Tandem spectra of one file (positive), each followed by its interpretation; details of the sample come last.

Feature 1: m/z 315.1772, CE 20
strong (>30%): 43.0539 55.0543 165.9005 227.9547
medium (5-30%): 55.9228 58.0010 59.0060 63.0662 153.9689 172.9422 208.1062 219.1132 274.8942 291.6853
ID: Low-mass fragments fit 55.0543 C4H7+, 43.0539 C3H7+. No formula scored well. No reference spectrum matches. Observed at 27.9 min.

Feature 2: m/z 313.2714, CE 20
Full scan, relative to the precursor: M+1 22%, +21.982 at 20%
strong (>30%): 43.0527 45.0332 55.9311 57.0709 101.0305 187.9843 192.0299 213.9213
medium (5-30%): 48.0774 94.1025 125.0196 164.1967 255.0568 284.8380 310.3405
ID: Composition C19H37O3+; not identified further. A better scan would help confirm this. Much of the strong signal is not assigned to this ion. Observed at 27.9 min.

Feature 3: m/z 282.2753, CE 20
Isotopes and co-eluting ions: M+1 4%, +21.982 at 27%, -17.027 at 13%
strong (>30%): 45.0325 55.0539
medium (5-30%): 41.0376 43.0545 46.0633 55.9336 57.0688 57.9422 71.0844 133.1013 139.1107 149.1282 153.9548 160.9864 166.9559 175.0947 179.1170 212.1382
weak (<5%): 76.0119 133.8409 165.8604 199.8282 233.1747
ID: Composition C18H36NO+; not identified further. A better scan would help confirm this. Observed at 27.8 min.
Peak assignments: m/z 139.1107 C9H15O+; m/z 133.1013 C10H13+; m/z 71.0844 C5H11+; m/z 57.0688 C4H9+; m/z 55.0539 C4H7+; m/z 46.0633 C2H8N+; m/z 45.0325 C2H5O+; m/z 43.0545 C3H7+; m/z 41.0376 C3H5+
Chance of each structure for C18H35NO [M+H]+: 5-tetradecylpyrrolidin-2-one, CCCCCCCCCCCCCCC1CCC(=O)N1 (11%); 3-hexadecylaziridin-2-one, CCCCCCCCCCCCCCCCC1NC1=O (3%); none of these (86%)

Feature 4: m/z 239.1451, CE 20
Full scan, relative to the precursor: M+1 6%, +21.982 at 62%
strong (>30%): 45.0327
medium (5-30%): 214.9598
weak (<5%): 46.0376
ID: Tentatively pentaethylene glycol, OCCOCCOCCOCCOCCO (C10H22O6, [M+H]+). A better scan would help confirm this. Observed at 27.9 min.
Peak assignments: m/z 45.0327 C2H5O+
Chance of each structure for C10H22O6 [M+H]+: pentaethylene glycol, OCCOCCOCCOCCOCCO (59%); none of these (41%)

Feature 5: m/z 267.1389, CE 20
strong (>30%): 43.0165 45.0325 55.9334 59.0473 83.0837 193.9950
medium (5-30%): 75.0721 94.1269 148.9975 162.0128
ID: Low-mass fragments fit 83.0837 C6H11+, 59.0473 C3H7O+, 45.0325 C2H5O+, 43.0165 C2H3O+. No formula scored well. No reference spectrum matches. Observed at 27.9 min.

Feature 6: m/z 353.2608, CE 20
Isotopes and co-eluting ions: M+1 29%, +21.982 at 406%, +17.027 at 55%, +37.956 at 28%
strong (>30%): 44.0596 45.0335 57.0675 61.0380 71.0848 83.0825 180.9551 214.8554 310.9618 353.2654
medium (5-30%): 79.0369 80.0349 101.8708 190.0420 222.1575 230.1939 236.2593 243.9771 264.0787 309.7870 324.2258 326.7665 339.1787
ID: Low-mass fragments fit 79.0369 C2H7O3+, 71.0848 C5H11+, 45.0335 C2H5O+. No formula scored well. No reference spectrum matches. Observed at 27.9 min.

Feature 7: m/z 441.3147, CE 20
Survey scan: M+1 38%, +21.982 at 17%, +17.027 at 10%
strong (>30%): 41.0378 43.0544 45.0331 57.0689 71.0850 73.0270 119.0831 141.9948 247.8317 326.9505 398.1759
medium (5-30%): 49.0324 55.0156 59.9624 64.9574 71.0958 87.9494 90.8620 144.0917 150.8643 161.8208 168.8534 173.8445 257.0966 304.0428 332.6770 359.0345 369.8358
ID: Low-mass fragments fit 73.0270 C3H5O2+, 71.0850 C5H11+, 57.0689 C4H9+, 45.0331 C2H5O+, 43.0544 C3H7+, 41.0378 C3H5+. No formula scored well. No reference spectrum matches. Observed at 27.9 min.

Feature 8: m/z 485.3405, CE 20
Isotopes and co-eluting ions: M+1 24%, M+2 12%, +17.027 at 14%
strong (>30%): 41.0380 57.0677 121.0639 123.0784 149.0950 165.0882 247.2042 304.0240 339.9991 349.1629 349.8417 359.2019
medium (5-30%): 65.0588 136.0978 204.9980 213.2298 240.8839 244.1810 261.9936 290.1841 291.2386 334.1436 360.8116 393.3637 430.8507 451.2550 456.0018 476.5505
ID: Low-mass fragments fit 57.0677 C4H9+, 41.0380 C3H5+. Candidate ion formulas, none certain: C25H50NaO7+ (57% of fragment height). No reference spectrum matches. Observed at 27.8 min.

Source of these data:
Organism: Homo sapiens
MS platform: Bruker TIMS tof MS
Material: urine
Extract: untreated raw urine
Run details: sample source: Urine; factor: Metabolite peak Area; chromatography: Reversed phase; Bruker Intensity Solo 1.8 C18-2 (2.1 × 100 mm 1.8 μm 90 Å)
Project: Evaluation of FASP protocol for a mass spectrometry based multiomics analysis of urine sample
